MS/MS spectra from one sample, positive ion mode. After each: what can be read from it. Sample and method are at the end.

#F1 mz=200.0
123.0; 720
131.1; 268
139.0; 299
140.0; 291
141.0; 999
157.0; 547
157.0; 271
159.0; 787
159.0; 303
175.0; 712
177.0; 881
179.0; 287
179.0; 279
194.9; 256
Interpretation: Reads as inorganic or metal-containing ion. It comes off at 386 s.

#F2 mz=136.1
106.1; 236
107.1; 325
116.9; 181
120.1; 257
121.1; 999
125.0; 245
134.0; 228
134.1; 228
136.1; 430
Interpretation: Ion formula C9H14N+; adduct and structure open. It comes off at 420 s.

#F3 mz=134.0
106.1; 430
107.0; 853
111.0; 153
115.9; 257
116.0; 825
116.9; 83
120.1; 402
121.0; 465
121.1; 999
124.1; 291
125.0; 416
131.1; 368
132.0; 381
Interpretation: Reads as inorganic or metal-containing ion. A better scan would help confirm this. It comes off at 397 s.

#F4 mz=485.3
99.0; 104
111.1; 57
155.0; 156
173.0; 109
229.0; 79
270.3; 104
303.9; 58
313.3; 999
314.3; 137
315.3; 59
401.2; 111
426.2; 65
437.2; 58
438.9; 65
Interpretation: Best ion formula, uncertain: C22H46O9P+. A better scan would help confirm this. It comes off at 383 s.

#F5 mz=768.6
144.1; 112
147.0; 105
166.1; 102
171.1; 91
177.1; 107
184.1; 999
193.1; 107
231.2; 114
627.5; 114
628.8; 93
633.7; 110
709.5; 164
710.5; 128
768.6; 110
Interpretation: Fragment formulas: 710.5 C40H73NO7P+, 184.1 C5H15NO4P+. A weak lead: PC O-36:4, C44H83NO7P, [M]+. It comes off at 434 s.

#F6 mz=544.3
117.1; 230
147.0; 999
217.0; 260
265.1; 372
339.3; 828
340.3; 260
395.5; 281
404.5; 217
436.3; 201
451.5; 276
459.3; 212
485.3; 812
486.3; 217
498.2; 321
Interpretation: Best ion formula, uncertain: C28H51NO7P+. A better scan would help confirm this. It comes off at 381 s.

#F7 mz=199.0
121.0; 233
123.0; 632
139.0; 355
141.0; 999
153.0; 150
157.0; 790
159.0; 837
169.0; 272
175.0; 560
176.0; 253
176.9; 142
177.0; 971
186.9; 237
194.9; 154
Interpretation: Reads as inorganic or metal-containing ion. It comes off at 433 s.

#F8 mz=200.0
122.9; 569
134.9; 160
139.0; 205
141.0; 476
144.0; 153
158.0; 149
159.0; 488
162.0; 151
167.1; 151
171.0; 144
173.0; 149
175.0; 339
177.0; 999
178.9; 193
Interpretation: Reads as inorganic or metal-containing ion. It comes off at 411 s.

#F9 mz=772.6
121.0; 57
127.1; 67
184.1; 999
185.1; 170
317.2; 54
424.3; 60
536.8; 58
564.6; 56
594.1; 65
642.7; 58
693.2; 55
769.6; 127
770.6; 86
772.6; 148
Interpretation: Best ion formula, uncertain: C44H87NO7P+. A better scan would help confirm this. It comes off at 443 s.

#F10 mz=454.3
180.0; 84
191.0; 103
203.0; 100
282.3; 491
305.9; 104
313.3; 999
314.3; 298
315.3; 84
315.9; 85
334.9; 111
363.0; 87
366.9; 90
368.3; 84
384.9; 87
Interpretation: Best ion formula, uncertain: C21H45NO7P+. A better scan would help confirm this. It comes off at 371 s.

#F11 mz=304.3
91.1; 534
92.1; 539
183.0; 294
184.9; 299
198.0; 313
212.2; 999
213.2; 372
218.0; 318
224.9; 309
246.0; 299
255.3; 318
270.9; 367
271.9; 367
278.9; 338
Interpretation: Best ion formula, uncertain: C21H38N+. A better scan would help confirm this. It comes off at 368 s.

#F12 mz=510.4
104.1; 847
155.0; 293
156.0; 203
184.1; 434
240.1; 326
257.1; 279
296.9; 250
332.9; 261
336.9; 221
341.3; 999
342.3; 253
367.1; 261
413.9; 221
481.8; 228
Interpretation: Best ion formula, uncertain: C26H57NO6P+. A better scan would help confirm this. It comes off at 427 s.

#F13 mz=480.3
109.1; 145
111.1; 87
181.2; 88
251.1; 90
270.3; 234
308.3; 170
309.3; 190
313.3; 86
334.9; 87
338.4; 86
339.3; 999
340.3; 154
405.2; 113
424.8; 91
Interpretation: Ion formula C23H47NO7P+; adduct and structure open. A better scan would help confirm this. It comes off at 379 s.

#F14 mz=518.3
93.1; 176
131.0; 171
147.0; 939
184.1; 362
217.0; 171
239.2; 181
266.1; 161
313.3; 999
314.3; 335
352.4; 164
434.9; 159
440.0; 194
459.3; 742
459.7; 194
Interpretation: Best ion formula, uncertain: C24H50NNaO7P+. A better scan would help confirm this. It comes off at 370 s.

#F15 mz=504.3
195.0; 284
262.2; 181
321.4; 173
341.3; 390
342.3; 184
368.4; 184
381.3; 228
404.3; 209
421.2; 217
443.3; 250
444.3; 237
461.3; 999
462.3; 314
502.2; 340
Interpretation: Best ion formula, uncertain: C23H48NNaO7P+. A better scan would help confirm this. It comes off at 407 s.

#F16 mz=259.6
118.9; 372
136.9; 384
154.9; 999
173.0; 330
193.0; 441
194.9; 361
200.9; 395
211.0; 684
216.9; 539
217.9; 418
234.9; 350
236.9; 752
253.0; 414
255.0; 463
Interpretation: Reads as inorganic or metal-containing ion. It comes off at 375 s.

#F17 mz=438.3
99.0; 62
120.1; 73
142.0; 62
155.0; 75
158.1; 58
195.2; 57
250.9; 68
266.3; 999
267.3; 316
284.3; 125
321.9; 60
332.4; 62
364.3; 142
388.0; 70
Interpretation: A weak lead: LPE O-16:1, C21H44NO6P, [M+H]+. A better scan would help confirm this. It comes off at 383 s.

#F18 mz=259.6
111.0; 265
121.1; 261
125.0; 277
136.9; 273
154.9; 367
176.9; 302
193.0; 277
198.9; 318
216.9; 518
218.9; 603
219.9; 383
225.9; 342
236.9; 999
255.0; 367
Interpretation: Reads as inorganic or metal-containing ion. It comes off at 376 s.

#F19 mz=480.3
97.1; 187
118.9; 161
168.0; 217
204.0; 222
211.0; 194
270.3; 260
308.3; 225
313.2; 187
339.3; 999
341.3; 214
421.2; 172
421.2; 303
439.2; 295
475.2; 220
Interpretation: Best ion formula, uncertain: C23H47NO7P+. A better scan would help confirm this. It comes off at 382 s.

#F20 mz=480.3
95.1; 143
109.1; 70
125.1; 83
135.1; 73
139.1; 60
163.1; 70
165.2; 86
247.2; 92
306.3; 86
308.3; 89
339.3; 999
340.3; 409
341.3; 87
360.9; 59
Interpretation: Best ion formula, uncertain: C23H47NO7P+. Class: Glycerophospholipids. A better scan would help confirm this. It comes off at 374 s.

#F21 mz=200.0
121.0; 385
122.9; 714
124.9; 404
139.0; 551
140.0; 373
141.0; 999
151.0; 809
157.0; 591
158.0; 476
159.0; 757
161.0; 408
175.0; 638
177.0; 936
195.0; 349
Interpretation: Reads as inorganic or metal-containing ion. It comes off at 365 s.

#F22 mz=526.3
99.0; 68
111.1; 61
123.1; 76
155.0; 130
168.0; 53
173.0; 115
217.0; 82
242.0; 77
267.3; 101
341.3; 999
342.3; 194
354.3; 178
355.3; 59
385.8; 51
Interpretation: Main product ions: 217.0 C7H6O6P+, 123.1 C9H15+. Best ion formula, uncertain: C24H49NO9P+. It comes off at 404 s.

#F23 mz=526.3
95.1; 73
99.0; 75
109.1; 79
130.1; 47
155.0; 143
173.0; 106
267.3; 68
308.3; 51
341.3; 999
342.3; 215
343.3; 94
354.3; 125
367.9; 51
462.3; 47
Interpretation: Best ion formula, uncertain: C24H49NO9P+. It comes off at 403 s.

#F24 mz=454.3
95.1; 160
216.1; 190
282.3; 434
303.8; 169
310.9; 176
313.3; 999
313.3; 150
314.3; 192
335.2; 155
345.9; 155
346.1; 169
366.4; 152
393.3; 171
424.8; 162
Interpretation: Best ion formula, uncertain: C21H45NO7P+. A better scan would help confirm this. It comes off at 373 s.

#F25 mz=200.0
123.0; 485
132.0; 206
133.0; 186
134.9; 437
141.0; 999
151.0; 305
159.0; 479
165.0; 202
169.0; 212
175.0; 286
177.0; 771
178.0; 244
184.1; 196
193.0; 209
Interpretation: Reads as inorganic or metal-containing ion. It comes off at 400 s.

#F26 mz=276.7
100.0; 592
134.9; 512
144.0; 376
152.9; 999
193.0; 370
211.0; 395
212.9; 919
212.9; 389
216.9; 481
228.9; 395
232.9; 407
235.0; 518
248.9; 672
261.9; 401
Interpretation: Reads as inorganic or metal-containing ion. It comes off at 370 s.

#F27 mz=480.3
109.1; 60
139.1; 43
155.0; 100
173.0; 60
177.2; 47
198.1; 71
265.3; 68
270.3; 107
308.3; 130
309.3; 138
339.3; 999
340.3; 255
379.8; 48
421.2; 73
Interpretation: A weak lead: LPE 18:1, C23H46NO7P, [M+H]+. A better scan would help confirm this. It comes off at 380 s.

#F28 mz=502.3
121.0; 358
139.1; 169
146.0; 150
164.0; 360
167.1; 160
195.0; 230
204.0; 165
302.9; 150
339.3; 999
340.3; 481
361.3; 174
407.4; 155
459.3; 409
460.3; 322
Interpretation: Best ion formula, uncertain: C23H46NNaO7P+. A better scan would help confirm this. It comes off at 375 s.

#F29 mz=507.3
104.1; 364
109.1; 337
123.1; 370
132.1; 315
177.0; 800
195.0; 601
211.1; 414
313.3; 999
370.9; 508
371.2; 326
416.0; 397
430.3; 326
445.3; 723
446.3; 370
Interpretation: Best ion formula, uncertain: C22H45NaO9P+. Another ion of the same compound would help confirm this. It comes off at 385 s.

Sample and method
Sample origin: Homo sapiens
Acquired on: maXis
Study design: Longitudinal sputum samples from cystic fibrosis patients were profiled by untargeted LC-MS/MS to see how the sputum metabolome changes through pulmonary exacerbation, treatment and stable periods. The design also examines patient-to-patient variation, including one patient followed over several exacerbations.
Preparation in this study: Sputum extracted sequentially with ethyl acetate then methanol, dried and redissolved in methanol. Bruker maXis qTOF, water/acetonitrile gradient with 0.1% formic acid, 840 s run, positive ion data-dependent MS/MS.
Method: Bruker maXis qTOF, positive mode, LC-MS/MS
Material: sputum
Clinical group: cystic fibrosis
Extract: ethyl acetate then methanol
Study: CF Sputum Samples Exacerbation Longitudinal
